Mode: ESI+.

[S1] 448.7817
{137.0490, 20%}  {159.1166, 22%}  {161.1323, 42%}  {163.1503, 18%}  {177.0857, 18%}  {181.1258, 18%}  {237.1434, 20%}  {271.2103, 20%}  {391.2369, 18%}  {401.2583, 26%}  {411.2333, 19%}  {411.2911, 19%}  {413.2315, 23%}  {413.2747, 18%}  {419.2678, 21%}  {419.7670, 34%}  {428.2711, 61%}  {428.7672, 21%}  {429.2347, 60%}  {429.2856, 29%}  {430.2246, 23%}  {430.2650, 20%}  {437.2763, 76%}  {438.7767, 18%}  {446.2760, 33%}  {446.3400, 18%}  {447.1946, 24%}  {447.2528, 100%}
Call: Fragments with one fitting formula: 161.1323 C12H17+, 159.1166 C12H15+. No formula scored well. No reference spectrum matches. Eluted at 324 s.

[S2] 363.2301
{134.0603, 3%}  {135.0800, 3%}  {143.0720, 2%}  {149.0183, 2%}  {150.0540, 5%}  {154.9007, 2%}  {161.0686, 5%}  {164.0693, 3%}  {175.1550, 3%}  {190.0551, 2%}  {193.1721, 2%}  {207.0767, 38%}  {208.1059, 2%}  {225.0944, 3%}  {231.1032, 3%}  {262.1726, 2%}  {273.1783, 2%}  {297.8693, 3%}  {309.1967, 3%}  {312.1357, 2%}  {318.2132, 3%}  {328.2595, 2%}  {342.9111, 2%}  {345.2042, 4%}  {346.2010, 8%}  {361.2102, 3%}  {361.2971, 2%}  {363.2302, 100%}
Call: Mass differences fit NH3 to 346.2010. Fragments with one fitting formula: 135.0800 C9H11O+. No formula scored well. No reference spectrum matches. Eluted at 325 s.

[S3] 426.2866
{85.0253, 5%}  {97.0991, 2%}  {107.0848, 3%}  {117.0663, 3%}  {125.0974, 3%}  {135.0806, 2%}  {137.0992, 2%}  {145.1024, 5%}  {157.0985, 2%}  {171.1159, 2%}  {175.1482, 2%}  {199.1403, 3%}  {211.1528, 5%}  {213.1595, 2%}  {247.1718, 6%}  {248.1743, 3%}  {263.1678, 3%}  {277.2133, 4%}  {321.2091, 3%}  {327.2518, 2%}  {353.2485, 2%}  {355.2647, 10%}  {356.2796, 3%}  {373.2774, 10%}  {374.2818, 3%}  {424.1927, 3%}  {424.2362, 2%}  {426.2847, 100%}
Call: Fragments with one fitting formula: 171.1159 C13H15+, 135.0806 C9H11O+, 107.0848 C8H11+. No formula scored well. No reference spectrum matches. Eluted at 307 s.

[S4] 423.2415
{97.1008, 15%} [C7H13+]  {99.0792, 17%} [C6H11O+]  {107.0846, 10%} [C8H11+]  {125.0951, 18%} [C8H13O+]  {133.1018, 11%}  {147.1171, 9%} [C11H15+]  {149.1328, 7%} [C11H17+]  {151.1120, 12%} [C10H15O+]  {153.0878, 8%}  {157.0999, 12%} [C12H13+]  {161.1355, 9%} [C9H21S+]  {163.1112, 9%} [C11H15O+]  {171.1017, 32%} [C9H15O3+]  {189.1125, 30%} [C9H17O4+]  {217.1452, 20%}  {241.1972, 7%} [C15H29S+ (C5H10O7 lost)]  {271.1719, 7%} [C15H27O2S+ (C5H12O5 lost)]  {277.2180, 100%} [C15H33O2S+ (C5H6O5 lost)]  {278.2172, 15%}  {295.2279, 27%}  {296.2354, 9%}  {305.2481, 16%}  {323.2585, 32%}  {353.2458, 21%}  {371.2548, 15%}  {387.2491, 7%}  {389.2696, 26%}  {421.2283, 12%}
Call: Ion formula probably C20H39O7S+. Confidence 0.68. Eluted at 317 s.
Possible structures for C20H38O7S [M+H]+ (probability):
Docusate, CCCCC(CC)COC(=O)CC(C(=O)OCC(CC)CCCC)S(=O)(=O)O 0.30
2,3-bis(2-ethylhexyl)-2-sulfobutanedioic acid, CCCCC(CC)CC(C(=O)O)C(CC(CC)CCCC)(C(=O)O)S(=O)(=O)O 0.03
other 0.67

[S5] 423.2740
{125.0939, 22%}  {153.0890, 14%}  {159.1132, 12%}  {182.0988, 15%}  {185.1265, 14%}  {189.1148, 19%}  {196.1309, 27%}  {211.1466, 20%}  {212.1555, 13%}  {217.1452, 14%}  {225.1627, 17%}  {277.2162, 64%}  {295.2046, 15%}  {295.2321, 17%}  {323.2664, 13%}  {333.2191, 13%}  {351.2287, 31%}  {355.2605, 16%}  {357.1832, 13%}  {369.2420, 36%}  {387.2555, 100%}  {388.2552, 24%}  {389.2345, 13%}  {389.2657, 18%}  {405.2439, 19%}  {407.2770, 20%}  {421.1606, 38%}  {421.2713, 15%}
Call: Ion formula probably C24H39O6+. A better scan would help confirm this. Eluted at 304 s.

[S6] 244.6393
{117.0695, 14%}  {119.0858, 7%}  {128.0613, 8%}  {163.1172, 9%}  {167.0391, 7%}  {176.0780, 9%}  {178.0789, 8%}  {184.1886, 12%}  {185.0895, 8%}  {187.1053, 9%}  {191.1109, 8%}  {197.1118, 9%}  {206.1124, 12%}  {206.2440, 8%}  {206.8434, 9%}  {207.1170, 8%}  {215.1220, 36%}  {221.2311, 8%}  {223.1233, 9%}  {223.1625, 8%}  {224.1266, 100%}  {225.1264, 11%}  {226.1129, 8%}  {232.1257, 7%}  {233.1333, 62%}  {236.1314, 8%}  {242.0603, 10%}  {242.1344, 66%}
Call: No formula scored well. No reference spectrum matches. Eluted at 314 s.

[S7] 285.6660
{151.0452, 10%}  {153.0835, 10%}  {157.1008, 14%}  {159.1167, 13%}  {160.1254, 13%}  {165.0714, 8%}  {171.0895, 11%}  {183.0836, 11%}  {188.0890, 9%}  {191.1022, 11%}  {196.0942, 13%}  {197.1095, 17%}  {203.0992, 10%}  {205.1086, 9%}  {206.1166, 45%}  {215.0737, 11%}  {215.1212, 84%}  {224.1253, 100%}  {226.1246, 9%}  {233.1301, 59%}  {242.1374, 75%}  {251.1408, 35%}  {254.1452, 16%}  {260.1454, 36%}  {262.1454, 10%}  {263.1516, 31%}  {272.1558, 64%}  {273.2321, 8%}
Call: No formula scored well. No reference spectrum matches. Eluted at 308 s.

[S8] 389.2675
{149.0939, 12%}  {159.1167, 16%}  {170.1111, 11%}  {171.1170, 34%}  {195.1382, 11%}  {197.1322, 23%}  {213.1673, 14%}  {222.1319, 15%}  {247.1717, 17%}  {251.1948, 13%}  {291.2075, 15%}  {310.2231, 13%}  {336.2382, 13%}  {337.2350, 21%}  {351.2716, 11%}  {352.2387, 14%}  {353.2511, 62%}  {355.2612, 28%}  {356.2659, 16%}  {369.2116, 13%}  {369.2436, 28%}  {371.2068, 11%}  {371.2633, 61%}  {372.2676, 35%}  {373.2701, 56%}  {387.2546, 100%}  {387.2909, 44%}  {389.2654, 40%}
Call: The ion is C24H37O4+. A better scan would help confirm this. Eluted at 302 s.

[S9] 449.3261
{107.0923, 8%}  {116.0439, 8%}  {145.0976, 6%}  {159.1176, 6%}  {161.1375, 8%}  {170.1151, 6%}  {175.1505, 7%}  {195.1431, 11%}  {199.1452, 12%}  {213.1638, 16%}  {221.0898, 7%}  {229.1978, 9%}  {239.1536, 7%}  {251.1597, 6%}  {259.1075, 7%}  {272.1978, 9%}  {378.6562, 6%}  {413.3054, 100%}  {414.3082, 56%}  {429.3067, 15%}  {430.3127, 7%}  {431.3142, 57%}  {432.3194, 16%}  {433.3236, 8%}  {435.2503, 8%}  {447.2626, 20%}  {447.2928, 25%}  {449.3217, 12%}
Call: Ion C27H45O5+, likely [M+H]+ of C27H44O5; structure open. Eluted at 304 s.

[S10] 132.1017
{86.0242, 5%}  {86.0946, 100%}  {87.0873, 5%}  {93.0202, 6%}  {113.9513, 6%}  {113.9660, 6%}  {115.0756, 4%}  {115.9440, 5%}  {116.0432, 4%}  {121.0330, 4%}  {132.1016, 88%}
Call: The ion is C6H14NO2+. A better scan would help confirm this. Eluted at 301 s.

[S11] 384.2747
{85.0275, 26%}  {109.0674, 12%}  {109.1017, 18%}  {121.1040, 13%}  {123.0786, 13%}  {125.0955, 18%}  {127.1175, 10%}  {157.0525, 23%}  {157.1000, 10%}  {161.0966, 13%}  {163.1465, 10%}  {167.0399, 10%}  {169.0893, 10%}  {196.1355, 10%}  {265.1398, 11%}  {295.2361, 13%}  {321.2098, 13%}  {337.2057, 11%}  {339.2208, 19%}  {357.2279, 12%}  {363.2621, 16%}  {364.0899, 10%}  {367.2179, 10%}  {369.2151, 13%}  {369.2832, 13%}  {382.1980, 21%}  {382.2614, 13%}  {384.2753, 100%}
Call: Ion formula probably C21H38NO5+. Eluted at 310 s.

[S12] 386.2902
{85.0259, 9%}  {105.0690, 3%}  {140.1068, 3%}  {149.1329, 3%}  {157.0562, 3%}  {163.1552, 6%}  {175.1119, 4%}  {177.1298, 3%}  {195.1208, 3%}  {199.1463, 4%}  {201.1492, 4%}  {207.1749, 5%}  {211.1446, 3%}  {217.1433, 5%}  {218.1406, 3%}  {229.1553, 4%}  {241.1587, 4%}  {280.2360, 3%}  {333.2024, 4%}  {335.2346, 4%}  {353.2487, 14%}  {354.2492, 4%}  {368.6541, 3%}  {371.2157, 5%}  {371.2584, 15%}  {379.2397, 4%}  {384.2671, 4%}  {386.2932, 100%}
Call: Fragments with one fitting formula: 163.1552 C6H19N4O+, 140.1068 C8H14NO+, 105.0690 C8H9+. No formula scored well. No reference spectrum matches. Eluted at 317 s.

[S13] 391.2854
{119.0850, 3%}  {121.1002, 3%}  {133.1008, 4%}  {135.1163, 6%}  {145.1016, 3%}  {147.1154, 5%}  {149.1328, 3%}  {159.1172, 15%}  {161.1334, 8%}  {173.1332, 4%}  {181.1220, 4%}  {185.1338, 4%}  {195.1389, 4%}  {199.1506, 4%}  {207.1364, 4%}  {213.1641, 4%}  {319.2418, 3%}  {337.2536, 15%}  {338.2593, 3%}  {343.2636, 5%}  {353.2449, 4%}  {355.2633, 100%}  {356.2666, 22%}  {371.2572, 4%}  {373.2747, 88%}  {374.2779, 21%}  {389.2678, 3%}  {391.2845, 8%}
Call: The ion is C24H39O4+. A better scan would help confirm this. Eluted at 309 s.

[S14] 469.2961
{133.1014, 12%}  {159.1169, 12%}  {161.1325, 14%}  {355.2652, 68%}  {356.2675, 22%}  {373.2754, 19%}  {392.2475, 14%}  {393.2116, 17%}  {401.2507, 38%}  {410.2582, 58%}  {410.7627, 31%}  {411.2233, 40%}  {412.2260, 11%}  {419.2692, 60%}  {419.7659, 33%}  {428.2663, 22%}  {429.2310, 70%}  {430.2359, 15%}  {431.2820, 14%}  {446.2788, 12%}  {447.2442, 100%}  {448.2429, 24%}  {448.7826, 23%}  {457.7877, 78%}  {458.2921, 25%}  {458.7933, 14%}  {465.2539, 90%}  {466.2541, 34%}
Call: Fragments with one fitting formula: 161.1325 C12H17+. No formula scored well. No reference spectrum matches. Eluted at 306 s.

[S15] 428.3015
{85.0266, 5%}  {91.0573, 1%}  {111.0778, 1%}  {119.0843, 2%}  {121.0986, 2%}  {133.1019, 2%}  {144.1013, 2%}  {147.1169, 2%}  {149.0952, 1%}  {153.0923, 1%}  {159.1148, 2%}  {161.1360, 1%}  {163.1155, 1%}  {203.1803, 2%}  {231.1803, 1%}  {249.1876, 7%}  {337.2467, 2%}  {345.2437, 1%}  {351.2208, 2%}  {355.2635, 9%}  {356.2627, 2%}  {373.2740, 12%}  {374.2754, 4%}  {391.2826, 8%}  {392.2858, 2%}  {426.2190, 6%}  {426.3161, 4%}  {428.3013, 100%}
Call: Ion formula probably C23H42NO6+. A better scan would help confirm this. Eluted at 323 s.

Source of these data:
Organism or sample type: Mus musculus
Mass spectrometer: maXis
Preparation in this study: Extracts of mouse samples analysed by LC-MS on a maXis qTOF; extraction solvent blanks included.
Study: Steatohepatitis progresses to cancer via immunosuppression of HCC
